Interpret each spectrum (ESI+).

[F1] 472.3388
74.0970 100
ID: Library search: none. Formula candidates: C22H51NO7P+ (score 0.19, explains 69%); C27H47NNaO4+ (score 0.10, explains 69%). Low-mass fragments fit 74.0970 C4H12N+. Retention 16.1 min. CE 30.

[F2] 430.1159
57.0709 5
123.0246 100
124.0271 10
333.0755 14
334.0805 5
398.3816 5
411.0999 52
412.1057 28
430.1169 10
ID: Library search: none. Formula candidates: C20H23F2KN3OS+ (score 0.44, explains 81%). Retention 16.3 min. CE 30.

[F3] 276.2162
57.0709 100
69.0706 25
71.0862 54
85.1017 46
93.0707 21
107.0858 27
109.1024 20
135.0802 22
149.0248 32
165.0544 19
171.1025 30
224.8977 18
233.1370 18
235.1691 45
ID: Main product ions: 85.1017 C6H13+, 71.0862 C5H11+, 57.0709 C4H9+. Ion formula probably C14H30NO4+. Retention 16.4 min. CE 30.

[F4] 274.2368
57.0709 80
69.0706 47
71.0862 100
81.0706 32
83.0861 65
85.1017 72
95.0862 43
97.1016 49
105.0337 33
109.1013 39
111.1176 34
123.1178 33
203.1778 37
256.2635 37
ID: Fragments: 97.1016 C7H13+, 85.1017 C6H13+, 83.0861 C6H11+, 71.0862 C5H11+, 69.0706 C5H9+, 57.0709 C4H9+. Ion C15H32NO3+, likely [M+NH4]+ of C15H28O3; structure open. Retention 16.5 min. CE 30.

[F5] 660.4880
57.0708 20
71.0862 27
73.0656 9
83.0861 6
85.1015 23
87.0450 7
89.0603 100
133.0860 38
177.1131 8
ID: Fragments: 133.0860 C6H13O3+, 89.0603 C4H9O2+, 85.1015 C6H13+, 71.0862 C5H11+. [M+NH4]+ of C32H66O12; a weak lead is CCCCCCCCCCOCCOCCOCCOCCOCCOCCOCCOCCOCCOCCOCCO or something close to it. Retention 16.7 min. CE 30.
Structure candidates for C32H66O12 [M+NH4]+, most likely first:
- 0.60 CCCCCCCCCCOCCOCCOCCOCCOCCOCCOCCOCCOCCOCCOCCO
- 0.40 something else

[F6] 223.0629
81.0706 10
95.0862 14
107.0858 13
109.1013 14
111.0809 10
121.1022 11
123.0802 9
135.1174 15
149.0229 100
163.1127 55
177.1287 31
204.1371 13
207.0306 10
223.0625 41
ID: Probably not a sample metabolite as such: calcium adduct ion, CaC5H16N4OCl+. Retention 16.7 min. CE 30.

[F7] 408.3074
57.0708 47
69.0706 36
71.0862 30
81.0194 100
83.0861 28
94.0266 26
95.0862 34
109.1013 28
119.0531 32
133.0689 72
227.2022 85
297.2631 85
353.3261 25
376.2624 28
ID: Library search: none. Formula: undetermined. Low-mass fragments fit 109.1013 C8H13+, 95.0862 C7H11+, 83.0861 C6H11+, 71.0862 C5H11+, 69.0706 C5H9+. Retention 16.7 min. CE 30.

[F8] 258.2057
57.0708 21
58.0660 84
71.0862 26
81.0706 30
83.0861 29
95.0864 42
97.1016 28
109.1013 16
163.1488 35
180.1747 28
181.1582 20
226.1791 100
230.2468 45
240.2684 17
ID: Fragments: 180.1747 C12H22N+, 163.1488 C12H19+, 97.1016 C7H13+, 95.0864 C7H11+, 83.0861 C6H11+, 81.0706 C6H9+. Ion formula C14H28NO3+; adduct and structure open. Retention 16.8 min. CE 30.

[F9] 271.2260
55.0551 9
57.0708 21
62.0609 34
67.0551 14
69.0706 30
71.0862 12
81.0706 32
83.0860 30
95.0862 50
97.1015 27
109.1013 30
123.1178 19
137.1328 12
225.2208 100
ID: Fragment formulas: 109.1013 C8H13+, 97.1015 C7H13+, 95.0862 C7H11+, 83.0860 C6H11+, 81.0706 C6H9+, 69.0706 C5H9+. Ion C16H31O3+, likely [M+H]+ of C16H30O3; structure open. Retention 16.8 min. CE 30.
Structure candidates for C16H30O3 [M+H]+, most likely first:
- 0.38 5-Oxohexadecanoic acid, CCCCCCCCCCCC(=O)CCCC(=O)O
- 0.62 something else

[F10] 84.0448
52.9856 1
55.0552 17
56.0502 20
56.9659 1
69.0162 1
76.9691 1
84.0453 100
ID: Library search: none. Formula: undetermined. Precursor loses CO to 56.0502. Low-mass fragments fit 56.0502 C3H6N+. Retention 16.9 min. CE 30.

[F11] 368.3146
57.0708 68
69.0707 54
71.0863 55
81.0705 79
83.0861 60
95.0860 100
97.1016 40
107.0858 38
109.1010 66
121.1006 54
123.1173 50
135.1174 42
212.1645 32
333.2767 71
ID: Fragments: 109.1010 C8H13+, 95.0860 C7H11+, 81.0705 C6H9+, 57.0708 C4H9+. Ion C22H42NO3+, likely [M+H]+ of C22H41NO3; structure open. Retention 17.1 min. CE 30.

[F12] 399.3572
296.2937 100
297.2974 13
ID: Ion formula C23H47N2O3+; adduct and structure open. Retention 17.3 min. CE 30.

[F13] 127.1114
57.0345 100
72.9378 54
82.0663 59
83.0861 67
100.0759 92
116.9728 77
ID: Main product ions: 83.0861 C6H11+, 57.0345 C3H5O+. Ion C8H15O+, likely [M+H]+ of C8H14O; structure open. Retention 17.3 min. CE 30.

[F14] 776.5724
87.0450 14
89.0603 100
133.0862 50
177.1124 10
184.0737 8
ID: Assigned ions: 177.1124 C8H17O4+, 133.0862 C6H13O3+, 89.0603 C4H9O2+, 87.0450 C4H7O2+. Ion formula probably C38H82NO14+. Class: Organooxygen compounds. Retention 17.4 min. CE 30.
Structure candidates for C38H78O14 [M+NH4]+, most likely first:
- 0.42 CCCCCCCCCCCCOCCOCCOCCOCCOCCOCCOCCOCCOCCOCCOCCOCCOCCO
- 0.58 something else

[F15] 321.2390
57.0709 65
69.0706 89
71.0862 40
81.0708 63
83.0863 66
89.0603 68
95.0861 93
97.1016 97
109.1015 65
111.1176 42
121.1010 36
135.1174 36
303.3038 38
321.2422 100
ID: Main product ions: 97.1016 C7H13+, 95.0861 C7H11+. Ion formula probably C18H34NaO3+. Retention 17.4 min. CE 30.

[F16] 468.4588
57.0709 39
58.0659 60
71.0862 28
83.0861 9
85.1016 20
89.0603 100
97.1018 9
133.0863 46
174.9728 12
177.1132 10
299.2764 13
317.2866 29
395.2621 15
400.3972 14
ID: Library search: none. Formula: undetermined. Low-mass fragments fit 133.0863 C6H13O3+, 97.1018 C7H13+, 89.0603 C4H9O2+, 85.1016 C6H13+, 83.0861 C6H11+, 71.0862 C5H11+. Retention 17.5 min. CE 30.

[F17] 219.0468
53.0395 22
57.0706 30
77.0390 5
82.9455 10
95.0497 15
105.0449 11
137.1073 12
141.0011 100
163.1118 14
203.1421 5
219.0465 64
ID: Main product ions: 141.0011 C6H5O2S+, 95.0497 C6H7O+, 77.0390 C6H5+, 53.0395 C4H5+. [M+H]+ of C12H10O2S, probably Diphenylsulfone, O=S(=O)(c1ccccc1)c1ccccc1. The spectrum may be mixed. Retention 17.6 min. CE 30.
Structure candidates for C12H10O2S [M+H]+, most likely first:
- 0.90 Diphenylsulfone, O=S(=O)(c1ccccc1)c1ccccc1
- 0.10 something else

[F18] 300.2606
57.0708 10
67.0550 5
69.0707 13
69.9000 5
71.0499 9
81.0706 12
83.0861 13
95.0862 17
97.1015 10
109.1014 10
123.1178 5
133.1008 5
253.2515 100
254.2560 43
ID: Ion formula C18H35O3+; adduct and structure open. What was isolated is the M+1 isotope of that ion. Retention 17.7 min. CE 30.

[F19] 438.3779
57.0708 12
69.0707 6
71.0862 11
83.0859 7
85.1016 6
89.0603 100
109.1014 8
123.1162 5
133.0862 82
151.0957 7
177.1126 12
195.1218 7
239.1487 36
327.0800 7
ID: Fragments: 109.1014 C8H13+, 83.0859 C6H11+, 71.0862 C5H11+, 57.0708 C4H9+. Ion C23H52NO6+, likely [M+NH4]+ of C23H48O6; structure open. Retention 17.7 min. CE 30.
Structure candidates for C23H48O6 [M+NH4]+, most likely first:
- 0.13 2-[2-[2-[2-(2-tridecoxyethoxy)ethoxy]ethoxy]ethoxy]ethanol, CCCCCCCCCCCCCOCCOCCOCCOCCOCCO
- 0.08 CCCCCCCCCCCC(C)OCCOCCOCCOCCOCCO (in silico)
- 0.03 CCCCCCCC(CCCCC)OCCOCCOCCOCCOCCO
- 0.76 something else

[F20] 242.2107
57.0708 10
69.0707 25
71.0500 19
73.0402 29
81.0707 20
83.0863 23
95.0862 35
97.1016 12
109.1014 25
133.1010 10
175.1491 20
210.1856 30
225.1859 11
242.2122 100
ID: Fragments: 210.1856 C13H24NO+, 109.1014 C8H13+, 95.0862 C7H11+, 83.0863 C6H11+, 81.0707 C6H9+, 69.0707 C5H9+. Ion C14H28NO2+, likely [M+H]+ of C14H27NO2; structure open. Retention 17.7 min. CE 30.
Structure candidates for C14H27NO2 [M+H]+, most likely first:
- 0.23 methyl (Z)-13-aminotridec-8-enoate, COC(=O)CCCCCCC=CCCCCN
- 0.77 something else

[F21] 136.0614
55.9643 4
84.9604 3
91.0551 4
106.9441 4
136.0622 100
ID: Ion formula probably C5H6N5+. Retention 17.8 min. CE 30.

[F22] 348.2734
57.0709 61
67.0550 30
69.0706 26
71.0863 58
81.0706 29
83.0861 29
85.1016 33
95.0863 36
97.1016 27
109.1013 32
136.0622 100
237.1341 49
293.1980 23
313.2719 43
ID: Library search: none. Formula: undetermined. Low-mass fragments fit 136.0622 C5H6N5+, 109.1013 C8H13+, 95.0863 C7H11+, 85.1016 C6H13+, 83.0861 C6H11+, 81.0706 C6H9+, 71.0863 C5H11+, 67.0550 C5H7+. Retention 17.8 min. CE 30.

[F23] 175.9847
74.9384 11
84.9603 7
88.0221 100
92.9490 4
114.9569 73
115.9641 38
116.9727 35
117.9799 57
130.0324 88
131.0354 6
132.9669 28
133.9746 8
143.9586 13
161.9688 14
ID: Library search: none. Formula: undetermined. Precursor loses CH4O to 143.9586, C2H4O2 to 115.9641. Retention 17.9 min. CE 30.

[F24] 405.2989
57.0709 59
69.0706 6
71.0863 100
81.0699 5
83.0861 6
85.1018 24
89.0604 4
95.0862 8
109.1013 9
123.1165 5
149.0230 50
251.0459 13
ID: Peaks explained: 149.0230 C8H5O3+, 85.1018 C6H13+, 71.0863 C5H11+, 57.0709 C4H9+. [M+H]+ of C25H40O4; a weak lead is 2-O-(6-methylheptyl) 1-O-nonyl benzene-1,2-dicarboxylate, CCCCCCCCCOC(=O)c1ccccc1C(=O)OCCCCCC(C)C or something close to it. Retention 17.9 min. CE 30.

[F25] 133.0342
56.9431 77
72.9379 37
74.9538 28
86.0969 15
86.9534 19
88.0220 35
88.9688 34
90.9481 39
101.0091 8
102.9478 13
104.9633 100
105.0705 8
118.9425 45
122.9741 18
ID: Likely inorganic or metal-containing ion. Retention 18.0 min. CE 30.

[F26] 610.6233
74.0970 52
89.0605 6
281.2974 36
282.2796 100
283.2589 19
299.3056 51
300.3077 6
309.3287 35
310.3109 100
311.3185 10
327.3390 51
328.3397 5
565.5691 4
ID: Ion formula probably C38H80N3O2+. This ion alone may not settle the call. Retention 18.2 min. CE 30.

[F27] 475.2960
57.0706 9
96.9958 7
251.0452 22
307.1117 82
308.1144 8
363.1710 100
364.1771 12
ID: Ion C28H44O4P+, likely [M+H]+ of C28H43O4P; structure open. Retention 18.2 min. CE 30.

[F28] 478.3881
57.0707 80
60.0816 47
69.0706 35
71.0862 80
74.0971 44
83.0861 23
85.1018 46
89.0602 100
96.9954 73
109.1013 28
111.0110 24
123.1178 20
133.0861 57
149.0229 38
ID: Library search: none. Formula: undetermined. Low-mass fragments fit 133.0861 C6H13O3+, 109.1013 C8H13+, 89.0602 C4H9O2+, 85.1018 C6H13+, 83.0861 C6H11+, 74.0971 C4H12N+, 71.0862 C5H11+, 69.0706 C5H9+. Retention 18.2 min. CE 30.

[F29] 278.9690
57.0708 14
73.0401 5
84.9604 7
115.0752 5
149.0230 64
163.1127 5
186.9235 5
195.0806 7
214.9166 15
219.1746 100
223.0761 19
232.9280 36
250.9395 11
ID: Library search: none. Formula: undetermined. Precursor loses C2H4 to 250.9395, C2H6O to 232.9280. Retention 18.6 min. CE 30.

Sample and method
Source: Homo sapiens
Mass spectrometer: Agilent 6545 QTOF
Material: breast cancer cells
Genotype: control (empty vector)
Extract: 80% methanol
Strain: MDA-MB-231
Sample: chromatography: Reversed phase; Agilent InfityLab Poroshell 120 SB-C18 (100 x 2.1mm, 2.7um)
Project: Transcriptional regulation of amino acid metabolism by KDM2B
